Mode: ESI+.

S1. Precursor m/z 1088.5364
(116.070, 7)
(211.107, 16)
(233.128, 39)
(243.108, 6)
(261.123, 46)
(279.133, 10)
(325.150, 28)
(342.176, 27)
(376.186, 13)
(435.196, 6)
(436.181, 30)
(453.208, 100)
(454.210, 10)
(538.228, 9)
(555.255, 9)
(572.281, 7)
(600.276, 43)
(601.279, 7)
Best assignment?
Best ion formula, uncertain: C53H74N11O14+. Estimated probability 0.51. Eluted at 573 s.
Fragment ions: 342.176 C14H24N5O5+; 325.150 C14H21N4O5+; 261.123 C14H17N2O3+; 243.108 C9H15N4O4+; 233.128 C13H17N2O2+; 211.107 C10H15N2O3+; 116.070 C5H10NO2+

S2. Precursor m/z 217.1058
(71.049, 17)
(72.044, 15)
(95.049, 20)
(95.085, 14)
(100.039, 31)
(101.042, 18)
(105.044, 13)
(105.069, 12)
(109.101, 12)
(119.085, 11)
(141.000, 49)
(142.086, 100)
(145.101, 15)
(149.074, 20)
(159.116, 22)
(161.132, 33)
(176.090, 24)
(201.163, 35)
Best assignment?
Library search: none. No formula scored well. Mass differences fit C6H10O4 to 71.049. Small ions: 159.116 C12H15+, 145.101 C11H13+, 142.086 C7H12NO2+, 119.085 C9H11+, 109.101 C8H13+, 105.069 C8H9+, 105.044 C6H5N2+, 95.085 C7H11+, 95.049 C6H7O+, 72.044 C3H6NO+, 71.049 C4H7O+. Eluted at 575 s.

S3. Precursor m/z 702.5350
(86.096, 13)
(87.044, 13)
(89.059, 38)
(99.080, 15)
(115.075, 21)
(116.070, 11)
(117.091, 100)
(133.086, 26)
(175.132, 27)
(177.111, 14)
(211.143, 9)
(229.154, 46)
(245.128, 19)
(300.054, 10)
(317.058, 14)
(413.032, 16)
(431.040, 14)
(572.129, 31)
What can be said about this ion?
Ion C35H76NO12+, likely [M+NH4]+ of C35H72O12; structure open. Class: Organooxygen compounds. Estimated probability 0.87. Eluted at 576 s.
Fragment ions: 177.111 C8H17O4+; 175.132 C9H19O3+; 133.086 C6H13O3+; 117.091 C6H13O2+; 115.075 C6H11O2+; 99.080 C6H11O+; 89.059 C4H9O2+; 87.044 C4H7O2+

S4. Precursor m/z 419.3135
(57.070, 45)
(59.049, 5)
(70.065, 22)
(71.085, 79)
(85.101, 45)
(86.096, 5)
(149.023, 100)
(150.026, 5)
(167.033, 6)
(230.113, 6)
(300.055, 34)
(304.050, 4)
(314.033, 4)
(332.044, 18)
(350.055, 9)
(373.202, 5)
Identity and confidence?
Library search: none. No formula scored well. Small ions: 86.096 C5H12N+, 85.101 C6H13+, 71.085 C5H11+, 70.065 C4H8N+, 59.049 C3H7O+, 57.070 C4H9+. Often a marker: 70.065 (proline immonium); isomers are possible. Eluted at 577 s.

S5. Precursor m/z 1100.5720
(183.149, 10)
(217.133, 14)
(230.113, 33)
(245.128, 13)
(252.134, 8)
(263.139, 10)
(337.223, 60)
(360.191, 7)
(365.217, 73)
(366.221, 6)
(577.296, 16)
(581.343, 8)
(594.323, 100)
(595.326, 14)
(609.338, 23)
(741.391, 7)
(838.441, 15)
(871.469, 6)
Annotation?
Ion formula C55H78N11O13+; adduct and structure open. Class: Carboxylic acids and derivatives. Estimated probability 0.98. Eluted at 577 s.
Fragment ions: 337.223 C17H29N4O3+; 263.139 C14H19N2O3+; 252.134 C12H18N3O3+; 245.128 C14H17N2O2+; 217.133 C13H17N2O+; 183.149 C10H19N2O+

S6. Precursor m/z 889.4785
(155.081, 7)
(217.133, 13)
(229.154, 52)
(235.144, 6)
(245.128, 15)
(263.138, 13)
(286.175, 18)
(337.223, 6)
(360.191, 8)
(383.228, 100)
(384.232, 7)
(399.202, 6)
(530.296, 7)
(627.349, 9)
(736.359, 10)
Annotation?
Tentatively CCC(C)C(NC(=O)C1CCCN1C(=O)CNC(=O)C1CCCN1C(=O)C(Cc1ccccc1)NC(=O)C1CCCN1C(=O)C(Cc1ccc(O)cc1)NC(=O)C(N)C(C)C)C(=O)O or a related isomer (C46H64N8O10, [M+H]+). Class: Carboxylic acids and derivatives. Estimated probability 0.51. Eluted at 577 s.
Chance of each structure for C46H64N8O10 [M+H]+: CCC(C)C(NC(=O)C1CCCN1C(=O)CNC(=O)C1CCCN1C(=O)C(Cc1ccccc1)NC(=O)C1CCCN1C(=O)C(Cc1ccc(O)cc1)NC(=O)C(N)C(C)C)C(=O)O, p=0.21; something else, p=0.79
Fragment ions: 530.296 C27H40N5O6+; 337.223 C17H29N4O3+; 263.138 C14H19N2O3+; 245.128 C14H17N2O2+; 235.144 C13H19N2O2+; 229.154 C11H21N2O3+; 217.133 C13H17N2O+; 155.081 C7H11N2O2+

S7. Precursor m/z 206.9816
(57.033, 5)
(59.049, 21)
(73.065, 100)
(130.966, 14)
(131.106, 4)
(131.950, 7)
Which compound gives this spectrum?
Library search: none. No formula scored well. Eluted at 578 s.

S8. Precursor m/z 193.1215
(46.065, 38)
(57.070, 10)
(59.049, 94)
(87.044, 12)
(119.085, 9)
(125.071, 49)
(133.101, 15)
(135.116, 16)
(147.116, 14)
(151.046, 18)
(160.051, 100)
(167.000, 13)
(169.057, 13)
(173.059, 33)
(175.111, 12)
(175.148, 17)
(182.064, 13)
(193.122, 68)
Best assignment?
Best ion formula, uncertain: C12H17O2+. The call may need more than this one scan. Some main peaks are unassigned, so the spectrum may be mixed. Eluted at 578 s.

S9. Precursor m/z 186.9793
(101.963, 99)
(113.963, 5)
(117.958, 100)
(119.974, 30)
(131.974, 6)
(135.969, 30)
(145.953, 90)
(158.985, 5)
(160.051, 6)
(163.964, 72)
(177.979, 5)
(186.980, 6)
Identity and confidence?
Reads as inorganic or metal-containing ion. Estimated probability 0.80. Eluted at 578 s.

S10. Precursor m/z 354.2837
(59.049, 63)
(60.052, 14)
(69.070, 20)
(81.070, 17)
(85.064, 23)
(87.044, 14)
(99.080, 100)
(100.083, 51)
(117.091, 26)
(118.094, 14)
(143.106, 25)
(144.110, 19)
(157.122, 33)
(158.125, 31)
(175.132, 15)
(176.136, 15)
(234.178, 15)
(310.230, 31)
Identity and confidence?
Best ion formula, uncertain: C17H40NO6+. The call may need more than this one scan. Estimated probability 0.72. Eluted at 580 s.
Fragment ions: 175.132 C9H19O3+; 157.122 C9H17O2+; 143.106 C8H15O2+; 117.091 C6H13O2+; 99.080 C6H11O+; 87.044 C4H7O2+; 85.064 C5H9O+; 81.070 C6H9+; 69.070 C5H9+; 59.049 C3H7O+

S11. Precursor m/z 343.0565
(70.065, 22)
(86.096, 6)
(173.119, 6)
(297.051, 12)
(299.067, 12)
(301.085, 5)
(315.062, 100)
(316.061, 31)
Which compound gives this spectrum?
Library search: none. No formula scored well. Mass differences fit CO to 315.062, CO2 to 299.067, CH2O2 to 297.051. Small ions: 86.096 C5H12N+, 70.065 C4H8N+. Often a marker: 70.065 (proline immonium); isomers are possible. Eluted at 581 s.

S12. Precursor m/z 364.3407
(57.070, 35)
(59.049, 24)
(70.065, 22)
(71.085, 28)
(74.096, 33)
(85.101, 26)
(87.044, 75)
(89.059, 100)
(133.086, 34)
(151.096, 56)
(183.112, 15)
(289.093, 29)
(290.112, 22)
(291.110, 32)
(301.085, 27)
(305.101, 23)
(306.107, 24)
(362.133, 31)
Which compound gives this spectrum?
Best ion formula, uncertain: C20H46NO4+. Estimated probability 0.83. Eluted at 582 s.
Fragment ions: 151.096 C6H15O4+; 87.044 C4H7O2+; 85.101 C6H13+; 71.085 C5H11+; 59.049 C3H7O+; 57.070 C4H9+

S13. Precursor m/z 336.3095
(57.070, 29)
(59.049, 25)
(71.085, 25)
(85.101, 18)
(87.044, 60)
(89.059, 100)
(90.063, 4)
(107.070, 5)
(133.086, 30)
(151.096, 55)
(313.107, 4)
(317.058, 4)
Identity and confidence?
Tentatively Triethylene Glycol Monododecyl Ether, CCCCCCCCCCCCOCCOCCOCCO or a related isomer (C18H38O4, [M+NH4]+). Class: Organooxygen compounds. Estimated probability 0.50. Eluted at 582 s.
Chance of each structure for C18H38O4 [M+NH4]+: Triethylene Glycol Monododecyl Ether, CCCCCCCCCCCCOCCOCCOCCO, p=0.50; something else, p=0.50
Fragment ions: 151.096 C6H15O4+; 107.070 C4H11O3+; 87.044 C4H7O2+; 85.101 C6H13+; 71.085 C5H11+; 59.049 C3H7O+; 57.070 C4H9+

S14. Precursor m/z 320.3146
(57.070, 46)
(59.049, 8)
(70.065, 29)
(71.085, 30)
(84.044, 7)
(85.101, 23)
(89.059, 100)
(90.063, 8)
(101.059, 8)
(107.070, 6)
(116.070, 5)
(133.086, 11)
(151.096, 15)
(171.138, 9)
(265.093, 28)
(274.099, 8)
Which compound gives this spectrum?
Best ion formula, uncertain: C18H42NO3+. Estimated probability 0.70. Eluted at 582 s.
Fragment ions: 171.138 C10H19O2+; 107.070 C4H11O3+; 101.059 C5H9O2+; 85.101 C6H13+; 71.085 C5H11+; 59.049 C3H7O+; 57.070 C4H9+

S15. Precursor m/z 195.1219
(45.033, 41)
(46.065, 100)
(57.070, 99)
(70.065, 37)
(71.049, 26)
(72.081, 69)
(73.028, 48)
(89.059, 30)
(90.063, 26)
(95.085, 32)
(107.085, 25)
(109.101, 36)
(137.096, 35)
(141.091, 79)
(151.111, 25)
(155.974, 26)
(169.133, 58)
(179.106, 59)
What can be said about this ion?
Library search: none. No formula scored well. Mass differences fit 3 H2O to 141.091. Small ions: 89.059 C4H9O2+, 72.081 C4H10N+, 70.065 C4H8N+, 57.070 C4H9+, 46.065 C2H8N+, 45.033 C2H5O+. Often a marker: 89.059 (polyethylene glycol unit), 70.065 (proline immonium); isomers are possible. Eluted at 582 s.

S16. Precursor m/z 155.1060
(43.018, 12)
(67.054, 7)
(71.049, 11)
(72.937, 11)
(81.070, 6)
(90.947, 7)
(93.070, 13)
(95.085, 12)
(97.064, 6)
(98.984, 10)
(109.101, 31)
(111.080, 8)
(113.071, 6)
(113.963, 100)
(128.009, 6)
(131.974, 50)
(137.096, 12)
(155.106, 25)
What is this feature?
Ion C9H15O2+, likely [M+H]+ of C9H14O2; structure open. Some main peaks are unassigned, so the spectrum may be mixed. Eluted at 582 s.

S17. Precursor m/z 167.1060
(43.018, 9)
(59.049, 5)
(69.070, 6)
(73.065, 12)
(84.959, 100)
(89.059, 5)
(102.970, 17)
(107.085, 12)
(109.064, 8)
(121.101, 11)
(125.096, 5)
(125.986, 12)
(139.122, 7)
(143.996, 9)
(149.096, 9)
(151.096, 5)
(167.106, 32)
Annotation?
Ion C10H15O2+, likely [M+H]+ of C10H14O2; structure open. Eluted at 587 s.

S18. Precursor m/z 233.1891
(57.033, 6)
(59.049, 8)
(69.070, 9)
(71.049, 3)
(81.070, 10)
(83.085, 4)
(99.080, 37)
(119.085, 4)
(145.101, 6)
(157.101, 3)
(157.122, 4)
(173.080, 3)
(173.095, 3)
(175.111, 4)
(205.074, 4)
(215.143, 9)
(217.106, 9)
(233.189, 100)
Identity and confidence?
Best ion formula, uncertain: C16H25O+. The call may need more than this one scan. Estimated probability 0.84. Eluted at 588 s.
Fragment ions: 233.189 precursor; 175.111 C12H15O+ (loss of C4H10); 145.101 C11H13+ (loss of C5H12O); 119.085 C9H11+; 99.080 C6H11O+; 83.085 C6H11+; 81.070 C6H9+; 71.049 C4H7O+; 69.070 C5H9+; 59.049 C3H7O+; 57.033 C3H5O+

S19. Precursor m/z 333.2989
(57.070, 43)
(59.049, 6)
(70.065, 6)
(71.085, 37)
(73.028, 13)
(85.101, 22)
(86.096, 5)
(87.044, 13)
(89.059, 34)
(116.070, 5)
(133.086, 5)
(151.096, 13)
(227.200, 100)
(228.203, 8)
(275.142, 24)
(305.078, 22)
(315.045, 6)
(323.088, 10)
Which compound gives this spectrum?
Best ion formula, uncertain: C19H41O4+. Another ion of the same compound would help confirm this. Estimated probability 0.87. Eluted at 588 s.
Fragment ions: 151.096 C6H15O4+; 87.044 C4H7O2+; 85.101 C6H13+; 73.028 C3H5O2+; 71.085 C5H11+; 59.049 C3H7O+; 57.070 C4H9+

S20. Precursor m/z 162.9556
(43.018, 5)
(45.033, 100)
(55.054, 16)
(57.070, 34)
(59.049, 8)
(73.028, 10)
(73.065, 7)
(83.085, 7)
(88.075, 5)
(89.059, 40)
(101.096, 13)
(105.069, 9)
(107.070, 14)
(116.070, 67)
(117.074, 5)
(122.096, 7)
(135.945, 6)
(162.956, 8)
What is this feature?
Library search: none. No formula scored well. Eluted at 589 s.

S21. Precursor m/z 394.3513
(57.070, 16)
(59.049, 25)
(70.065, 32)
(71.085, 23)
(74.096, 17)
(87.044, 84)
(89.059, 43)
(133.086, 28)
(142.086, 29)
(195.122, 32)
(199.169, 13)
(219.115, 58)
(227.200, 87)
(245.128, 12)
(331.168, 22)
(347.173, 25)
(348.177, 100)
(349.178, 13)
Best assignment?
Best ion formula, uncertain: C21H48NO5+. The call may need more than this one scan. Estimated probability 0.70. Eluted at 590 s.
Fragment ions: 199.169 C12H23O2+; 195.122 C8H19O5+; 87.044 C4H7O2+; 71.085 C5H11+; 59.049 C3H7O+; 57.070 C4H9+

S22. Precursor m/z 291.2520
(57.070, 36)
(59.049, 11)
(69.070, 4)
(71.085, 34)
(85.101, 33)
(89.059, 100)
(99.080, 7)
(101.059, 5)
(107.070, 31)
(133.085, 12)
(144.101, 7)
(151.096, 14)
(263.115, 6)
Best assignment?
Tentatively 2-[2-(2-decoxyethoxy)ethoxy]ethanol, CCCCCCCCCCOCCOCCOCCO or a related isomer (C16H34O4, [M+H]+). Class: Organooxygen compounds. Estimated probability 0.55. Eluted at 594 s.
Chance of each structure for C16H34O4 [M+H]+: 2-[2-(2-decoxyethoxy)ethoxy]ethanol, CCCCCCCCCCOCCOCCOCCO, p=0.55; 2-[2-(2-decan-2-yloxyethoxy)ethoxy]ethanol, CCCCCCCCC(C)OCCOCCOCCO, p=0.04; something else, p=0.41
Fragment ions: 151.096 C6H15O4+; 107.070 C4H11O3+; 101.059 C5H9O2+; 99.080 C6H11O+; 85.101 C6H13+; 71.085 C5H11+; 69.070 C5H9+; 59.049 C3H7O+; 57.070 C4H9+

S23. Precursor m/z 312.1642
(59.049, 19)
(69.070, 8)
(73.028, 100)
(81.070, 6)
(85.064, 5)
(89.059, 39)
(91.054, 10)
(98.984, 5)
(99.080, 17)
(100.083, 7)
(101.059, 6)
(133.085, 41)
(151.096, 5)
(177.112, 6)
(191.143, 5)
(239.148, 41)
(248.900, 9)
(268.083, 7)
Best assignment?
Ion C12H26NO8+, likely [M+NH4]+ of C12H22O8; structure open. Estimated probability 0.76. Eluted at 594 s.
Chance of each structure for C12H22O8 [M+NH4]+: O=COCCOCCOCCOCCOCCOC=O (in silico), p=0.14; O=C(O)CCOCCOCCOCCOCCC(=O)O, p=0.07; something else, p=0.79
Fragment ions: 239.148 C10H23O6+ (loss of C2H3NO2); 177.112 C8H17O4+; 151.096 C6H15O4+; 133.085 C6H13O3+; 101.059 C5H9O2+; 99.080 C6H11O+; 91.054 C7H7+; 89.059 C4H9O2+; 85.064 C5H9O+; 81.070 C6H9+; 73.028 C3H5O2+; 69.070 C5H9+; 59.049 C3H7O+

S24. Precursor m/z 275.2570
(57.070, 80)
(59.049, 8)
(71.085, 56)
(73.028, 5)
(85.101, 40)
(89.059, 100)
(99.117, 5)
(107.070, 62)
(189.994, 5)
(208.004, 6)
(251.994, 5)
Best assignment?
[M+H]+ of C16H34O3; probably 2-(2-dodecoxyethoxy)ethanol, CCCCCCCCCCCCOCCOCCO or a near isomer. Class: Organooxygen compounds. Estimated probability 0.77. Eluted at 594 s.
Chance of each structure for C16H34O3 [M+H]+: 2-(2-dodecoxyethoxy)ethanol, CCCCCCCCCCCCOCCOCCO, p=0.77; something else, p=0.23
Fragment ions: 107.070 C4H11O3+; 99.117 C7H15+; 85.101 C6H13+; 73.028 C3H5O2+; 71.085 C5H11+; 59.049 C3H7O+; 57.070 C4H9+

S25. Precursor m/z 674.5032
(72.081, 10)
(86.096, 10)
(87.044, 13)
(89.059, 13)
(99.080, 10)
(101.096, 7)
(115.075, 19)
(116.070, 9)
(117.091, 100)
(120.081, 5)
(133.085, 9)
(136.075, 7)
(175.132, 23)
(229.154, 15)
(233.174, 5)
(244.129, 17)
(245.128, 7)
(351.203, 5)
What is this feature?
Ion C33H72NO12+, likely [M+NH4]+ of C33H68O12; structure open. This scan alone may not settle the call. Estimated probability 0.73. Eluted at 598 s.
Fragment ions: 233.174 C12H25O4+; 175.132 C9H19O3+; 133.085 C6H13O3+; 117.091 C6H13O2+; 115.075 C6H11O2+; 101.096 C6H13O+; 99.080 C6H11O+; 89.059 C4H9O2+; 87.044 C4H7O2+

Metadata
Species: Archangium primigenium
Acquired on: Orbitrap Fusion
Method: Orbitrap Fusion
Dataset: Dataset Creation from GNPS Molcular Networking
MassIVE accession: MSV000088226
